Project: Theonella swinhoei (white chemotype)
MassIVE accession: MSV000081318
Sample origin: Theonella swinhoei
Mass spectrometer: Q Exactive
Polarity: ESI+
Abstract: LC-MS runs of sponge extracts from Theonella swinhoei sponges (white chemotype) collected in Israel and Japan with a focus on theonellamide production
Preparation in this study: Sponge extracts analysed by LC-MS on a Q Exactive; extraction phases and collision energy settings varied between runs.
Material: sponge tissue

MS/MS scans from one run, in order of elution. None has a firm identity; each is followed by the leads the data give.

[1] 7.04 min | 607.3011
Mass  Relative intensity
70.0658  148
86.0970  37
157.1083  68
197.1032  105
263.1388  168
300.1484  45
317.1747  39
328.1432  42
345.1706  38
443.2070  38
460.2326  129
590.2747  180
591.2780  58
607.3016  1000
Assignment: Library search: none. Formula: undetermined. Low-mass fragments fit 157.1083 C6H13N4O+, 86.0970 C5H12N+, 70.0658 C4H8N+.

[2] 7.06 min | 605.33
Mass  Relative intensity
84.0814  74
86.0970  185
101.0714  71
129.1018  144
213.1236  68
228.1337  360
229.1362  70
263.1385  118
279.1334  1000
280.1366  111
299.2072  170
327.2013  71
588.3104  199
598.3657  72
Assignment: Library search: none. Formula: undetermined. Low-mass fragments fit 101.0714 C4H9N2O+, 86.0970 C5H12N+, 84.0814 C5H10N+.

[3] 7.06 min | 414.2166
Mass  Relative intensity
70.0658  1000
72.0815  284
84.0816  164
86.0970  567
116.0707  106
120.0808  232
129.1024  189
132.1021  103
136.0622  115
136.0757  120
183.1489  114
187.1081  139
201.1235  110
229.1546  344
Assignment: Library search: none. Formula: undetermined. Low-mass fragments fit 136.0622 C5H6N5+, 132.1021 C6H14NO2+, 129.1024 C6H13N2O+, 120.0808 C8H10N+, 116.0707 C5H10NO2+, 86.0970 C5H12N+, 84.0816 C5H10N+, 72.0815 C4H10N+, 70.0658 C4H8N+.

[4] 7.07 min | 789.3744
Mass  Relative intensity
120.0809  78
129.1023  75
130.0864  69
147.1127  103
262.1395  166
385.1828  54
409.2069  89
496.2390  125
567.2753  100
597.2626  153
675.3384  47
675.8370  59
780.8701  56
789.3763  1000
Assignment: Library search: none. Formula: undetermined. Low-mass fragments fit 147.1127 C6H15N2O2+, 130.0864 C6H12NO2+, 129.1023 C6H13N2O+, 120.0809 C8H10N+.

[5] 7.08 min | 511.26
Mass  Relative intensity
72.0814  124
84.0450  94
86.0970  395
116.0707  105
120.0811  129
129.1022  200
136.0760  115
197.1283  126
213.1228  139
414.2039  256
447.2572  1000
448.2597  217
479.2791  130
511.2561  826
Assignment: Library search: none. Formula: undetermined. Low-mass fragments fit 136.0760 C8H10NO+, 120.0811 C8H10N+, 116.0707 C5H10NO2+, 86.0970 C5H12N+, 84.0450 C4H6NO+, 72.0814 C4H10N+.

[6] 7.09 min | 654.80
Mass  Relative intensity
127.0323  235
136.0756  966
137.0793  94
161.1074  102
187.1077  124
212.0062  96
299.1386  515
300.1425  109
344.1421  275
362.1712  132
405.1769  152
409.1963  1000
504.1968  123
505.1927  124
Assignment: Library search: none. Formula: undetermined. Low-mass fragments fit 161.1074 C10H13N2+.

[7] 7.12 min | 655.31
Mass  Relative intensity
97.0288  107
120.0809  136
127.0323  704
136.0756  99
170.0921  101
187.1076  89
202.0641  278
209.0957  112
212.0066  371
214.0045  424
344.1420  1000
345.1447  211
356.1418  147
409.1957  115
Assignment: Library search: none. Formula: undetermined. Low-mass fragments fit 120.0809 C8H10N+, 97.0288 C5H5O2+.

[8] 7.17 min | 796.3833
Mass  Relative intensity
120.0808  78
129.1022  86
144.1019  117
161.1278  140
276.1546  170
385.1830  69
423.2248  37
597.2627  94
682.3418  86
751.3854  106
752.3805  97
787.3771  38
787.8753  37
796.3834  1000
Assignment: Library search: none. Formula: undetermined. Low-mass fragments fit 120.0808 C8H10N+.
